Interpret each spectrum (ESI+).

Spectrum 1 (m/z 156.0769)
# MAJOR [over 30%]
110.0716 [C5H8N3+]	119.0192
# MODERATE [5 to 30%]
142.0350	137.0295	83.0610 [C4H7N2+]	101.0088	133.0346	93.0453 [C5H5N2+]	95.0609 [C5H7N2+]	55.0187 [C3H3O+]	156.0769 [C6H10N3O2+ precursor]
# MINOR [up to 5%]
132.0507	100.0249	120.0200	133.0167	151.0454	150.9689	150.0611	132.0199	111.0750	82.0533	56.9656	118.0352
Call: [M+H]+ of C6H9N3O2; best candidate, uncertain: histidine, NC(Cc1c[nH]cn1)C(=O)O. Class: Carboxylic acids and derivatives. (p = 0.55). Collision energy 27.5.
Chance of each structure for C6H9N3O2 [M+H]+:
  histidine, NC(Cc1c[nH]cn1)C(=O)O 0.55
  [2-amino-2-(1H-imidazol-5-yl)ethyl] formate, NC(COC=O)c1cnc[nH]1 0.07
  none of these 0.38

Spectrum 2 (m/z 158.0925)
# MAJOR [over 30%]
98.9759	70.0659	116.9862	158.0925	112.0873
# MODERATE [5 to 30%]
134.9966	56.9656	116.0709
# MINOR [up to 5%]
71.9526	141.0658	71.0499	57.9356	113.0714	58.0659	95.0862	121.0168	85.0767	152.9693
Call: Likely formula C6H11N3O2 ([M+H]+, ion C6H12N3O2+). Much of the strong signal is not assigned to this ion. Collision energy 27.5.

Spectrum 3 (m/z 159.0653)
# MAJOR [over 30%]
81.0342 [C5H5O+]	113.0601 [C6H9O2+]	53.0395 [C4H5+]
# MODERATE [5 to 30%]
99.0446 [C5H7O2+]	71.0500 [C4H7O+]	98.9759	59.0500 [C3H7O+]	141.0547 [C7H9O3+]	116.9862	131.0856	144.0935	134.9966	105.0703	132.0808
# MINOR [up to 5%]
69.1032	117.0702	56.9657	118.9675	85.0654 [C5H9O+]	127.0392 [C6H7O3+]	129.0701	91.0547	131.0494	114.0635	119.0860	83.0498	82.0376	99.9793
Call: Likely formula C7H10O4 ([M+H]+, ion C7H11O4+). (p = 0.80). Collision energy 27.5.

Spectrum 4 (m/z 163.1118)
# MAJOR [over 30%]
135.0442	163.1117 [C11H15O+ precursor]	107.0859 [C8H11+]	121.1014 [C9H13+]	89.0392 [C7H5+]	93.0704 [C7H9+]	145.1013 [C11H13+]	105.0703 [C8H9+]	117.0338	79.0549 [C6H7+]	91.0548 [C7H7+]	145.0284	135.1169 [C10H15+]
# MODERATE [5 to 30%]
117.0702 [C9H9+]	107.0496 [C7H7O+]	119.0859 [C9H11+]	130.0779 [C10H10+•]	69.0343 [C4H5O+]	55.0187 [C3H3O+]	95.0498 [C6H7O+]	131.0492	103.0548 [C8H7+]	81.0706 [C6H9+]	135.0807 [C9H11O+]	136.0757	132.0807	53.0395 [C4H5+]	133.0284	121.0652 [C8H9O+]	55.0551 [C4H7+]	69.0708 [C5H9+]	85.0291	67.0551 [C5H7+]	130.0654	115.0544 [C9H7+]	109.0649 [C7H9O+]
Call: The ion is C11H15O+. (p = 1.00). Collision energy 27.5.

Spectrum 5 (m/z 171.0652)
# MAJOR [over 30%]
139.0390 [C7H7O3+]	111.0444 [C6H7O2+]	65.0394 [C5H5+]
# MODERATE [5 to 30%]
83.0498 [C5H7O+]	68.9979 [C3HO2+]	72.0815	121.0399	93.0340 [C6H5O+]	86.0970	125.0235 [C6H5O3+]	97.0290 [C5H5O2+]	72.0452
# MINOR [up to 5%]
171.0653 [C8H11O4+ precursor]	81.0342 [C5H5O+]	89.0715	55.0551 [C4H7+]	55.0187	69.0343	116.9861	98.9758	112.0475	140.0420	84.0813	134.9966	67.0551	70.0658
Call: Likely formula C8H10O4 ([M+H]+, ion C8H11O4+). (p = 0.89). Collision energy 27.5.

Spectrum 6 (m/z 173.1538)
# MAJOR [over 30%]
71.0863 [C5H11+]	55.0551 [C4H7+]	111.0445	83.0498 [C5H7O+]	155.0703	101.0602 [C5H9O2+]	99.0810 [C6H11O+]	131.0855
# MODERATE [5 to 30%]
129.0549	145.1007	72.9379	143.0853	59.0500 [C3H7O+]	127.0757	90.9483	158.1094	69.0707 [C5H9+]	105.0707	117.0701	91.0550	89.0240	129.0697	149.9613	57.0708 [C4H9+]	87.0449 [C4H7O2+]	113.0599	119.0855	129.1272 [C8H17O+]	167.9717	132.9585	150.9694	97.0293	67.0552 [C5H7+]	144.0937
# MINOR [up to 5%]
145.0650	62.0611
Call: Likely formula C10H20O2 ([M+H]+, ion C10H21O2+). (p = 0.85). Collision energy 27.5.

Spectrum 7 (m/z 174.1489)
# MAJOR [over 30%]
86.0970 [C5H12N+]
# MODERATE [5 to 30%]
174.1490 [C9H20NO2+ precursor]	119.0857	98.9847	57.0708 [C4H9+]
# MINOR [up to 5%]
133.1011	91.0548	61.0293	87.1004	105.0703	89.0603
Call: [M+H]+ of C9H19NO2; best candidate, uncertain: ethyl 3-(butylamino)propanoate, CCCCNCCC(=O)OCC. Class: Carboxylic acids and derivatives. (p = 0.63). Collision energy 27.5.
Chance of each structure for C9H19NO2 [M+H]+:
  ethyl 3-(butylamino)propanoate, CCCCNCCC(=O)OCC 0.63
  none of these 0.37

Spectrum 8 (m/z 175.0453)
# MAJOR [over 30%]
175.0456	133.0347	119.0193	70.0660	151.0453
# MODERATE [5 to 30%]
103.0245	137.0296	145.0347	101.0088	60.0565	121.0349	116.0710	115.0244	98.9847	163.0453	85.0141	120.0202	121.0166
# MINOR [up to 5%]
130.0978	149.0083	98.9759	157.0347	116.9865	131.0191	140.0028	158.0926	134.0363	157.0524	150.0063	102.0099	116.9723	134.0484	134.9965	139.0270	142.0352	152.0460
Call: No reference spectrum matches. Formula: undetermined. Precursor loses CH2O to 145.0347, C2H2O to 133.0347, C2H4O2 to 115.0244. Collision energy 27.5.

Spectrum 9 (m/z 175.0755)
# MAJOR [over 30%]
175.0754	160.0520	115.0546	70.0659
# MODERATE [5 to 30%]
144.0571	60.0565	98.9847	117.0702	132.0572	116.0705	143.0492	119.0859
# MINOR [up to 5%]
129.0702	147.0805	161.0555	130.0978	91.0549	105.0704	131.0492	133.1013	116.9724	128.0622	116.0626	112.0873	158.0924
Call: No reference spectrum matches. Formula: undetermined. Precursor loses CH4O to 143.0492, C2H4O2 to 115.0546. Small ions: 129.0702 C10H9+, 119.0859 C9H11+, 117.0702 C9H9+, 115.0546 C9H7+. Collision energy 27.5.

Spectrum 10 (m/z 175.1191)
# MAJOR [over 30%]
70.0660 [C4H8N+]	60.0565
# MODERATE [5 to 30%]
116.0710 [C5H10NO2+]	175.1191 [C6H15N4O2+ precursor]	130.0977 [C5H12N3O+]	158.0926 [C6H12N3O2+]
# MINOR [up to 5%]
72.0816 [C4H10N+]	112.0874
Call: [M+H]+ of C6H14N4O2; best candidate, uncertain: Arginine, NC(N)=NCCCC(N)C(=O)O. Class: Carboxylic acids and derivatives. (p = 0.69). Collision energy 27.5.
Chance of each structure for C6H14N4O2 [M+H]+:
  Arginine, NC(N)=NCCCC(N)C(=O)O 0.69
  none of these 0.31

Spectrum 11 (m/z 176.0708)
# MAJOR [over 30%]
130.0653 [C9H8N+]
# MODERATE [5 to 30%]
158.0602 [C10H8NO+]	148.0757 [C9H10NO+]	132.0446 [C8H6NO+]	120.0811 [C8H10N+]	116.9724	116.9861	176.0701 [C10H10NO2+ precursor]	98.9758	134.9965	98.9847
# MINOR [up to 5%]
152.9692	131.0687	71.0692	70.0661	57.9356	131.9949	117.0337	60.0564	145.0285	103.0546
Call: Likely formula C10H9NO2 ([M+H]+, ion C10H10NO2+). (p = 0.87). Collision energy 27.5.

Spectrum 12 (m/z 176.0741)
# MAJOR [over 30%]
130.0653	72.0816 [C4H10N+]	58.9959 [C2H3S+]	159.0477 [C7H11O2S+]	87.0270 [C4H7S+]	98.9759	116.9725	116.9860	86.9906 [C3H3OS+]
# MODERATE [5 to 30%]
134.9966	113.0423 [C6H9S+]	176.0716	105.0009 [C3H5O2S+]	71.0693	152.9693	70.0659 [C4H8N+]	85.0113 [C4H5S+]	76.0223 [C2H6NS+]	98.9847	60.0565	131.9955	57.9357	131.0687	158.0607	55.0187 [C3H3O+]	74.0067 [C2H4NS+]	117.0745 [C6H13S+]	75.9460	79.0550 [C6H7+]
# MINOR [up to 5%]
148.9621	56.9657	84.0815 [C5H10N+]	134.9591	148.0760	96.0815 [C6H10N+]	88.0399 [C3H6NO2+]
Call: Likely formula C7H13NO2S ([M+H]+, ion C7H14NO2S+). Class: Carboxylic acids and derivatives. (p = 0.91). Collision energy 27.5.
Chance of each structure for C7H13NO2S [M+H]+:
  2-propyl-1,3-thiazolidine-4-carboxylic acid, CCCC1NC(C(=O)O)CS1 0.42
  2-propan-2-yl-1,3-thiazolidine-4-carboxylic acid, CC(C)C1NC(C(=O)O)CS1 0.15
  none of these 0.43

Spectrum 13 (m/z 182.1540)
# MAJOR [over 30%]
182.1541 [C11H20NO+ precursor]	69.0707 [C5H9+]	109.1016 [C8H13+]	58.0296 [C2H4NO+]
# MODERATE [5 to 30%]
133.1013 [C10H13+]	67.0551 [C5H7+]	138.1278 [C9H16N+]	81.0706 [C6H9+]	135.1169 [C10H15+]	107.0860 [C8H11+]	153.1274 [C10H17O+]	105.0703 [C8H9+]	114.0917 [C6H12NO+]	126.0916 [C7H12NO+]	93.0703 [C7H9+]	151.1119 [C10H15O+]	123.1172 [C9H15+]	84.0815 [C5H10N+]	55.0552 [C4H7+]	83.0861 [C6H11+]	100.0761 [C5H10NO+]	79.0548 [C6H7+]	95.0859 [C7H11+]
# MINOR [up to 5%]
91.0548 [C7H7+]	147.1167 [C11H15+]	164.1435 [C11H18N+]	97.0652 [C6H9O+]	165.1277 [C11H17O+]	112.0760 [C6H10NO+]	98.0604 [C5H8NO+]	57.0707 [C4H9+]	70.0659 [C4H8N+]	98.9760	98.0971	109.0647	119.0860
Call: Likely formula C11H19NO ([M+H]+, ion C11H20NO+). (p = 0.84). Collision energy 27.5.

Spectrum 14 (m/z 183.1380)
# MAJOR [over 30%]
81.0706 [C6H9+]	69.0707 [C5H9+]	99.0809 [C6H11O+]	69.0343 [C4H5O+]	183.1380 [C11H19O2+ precursor]	121.1014 [C9H13+]
# MODERATE [5 to 30%]
95.0861 [C7H11+]	139.1118 [C9H15O+]	109.0652 [C7H9O+]	125.0963 [C8H13O+]	123.1170 [C9H15+]	83.0498 [C5H7O+]	79.0549 [C6H7+]	99.0446 [C5H7O2+]	165.1275 [C11H17O+]	67.0550 [C5H7+]	109.1016 [C8H13+]	107.0859 [C8H11+]	85.0655 [C5H9O+]	123.0808 [C8H11O+]	57.0708 [C4H9+]	55.0551 [C4H7+]	127.0756 [C7H11O2+]	97.0653 [C6H9O+]	137.0961 [C9H13O+]	93.0705 [C7H9+]	105.0703 [C8H9+]	147.1171 [C11H15+]	137.1324 [C10H17+]	111.0809 [C7H11O+]	113.0602 [C6H9O2+]	95.0497 [C6H7O+]
# MINOR [up to 5%]
81.0340 [C5H5O+]	119.0859 [C9H11+]	98.9846	71.0499
Call: Likely formula C11H18O2 ([M+H]+, ion C11H19O2+). (p = 0.84). Collision energy 27.5.

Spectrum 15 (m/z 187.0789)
# MAJOR [over 30%]
81.0706 [C6H9+]	73.0115 [C3H5S+]	79.0550 [C6H7+]
# MODERATE [5 to 30%]
85.0291 [C4H5O2+]	55.0551 [C4H7+]	81.0342 [C5H5O+]	69.0343 [C4H5O+]	61.0116 [C2H5S+]	58.9959 [C2H3S+]	127.0392	69.0707 [C5H9+]	53.0395 [C4H5+]	55.0187 [C3H3O+]	87.0270 [C4H7S+]
# MINOR [up to 5%]
115.0581 [C6H11S+]	99.0445 [C5H7O2+]	88.0222	109.0287	83.0134	97.0289	159.0701	82.0739	187.0763
Call: Tentative composition C9H15O2S+. (p = 0.69). Collision energy 27.5.
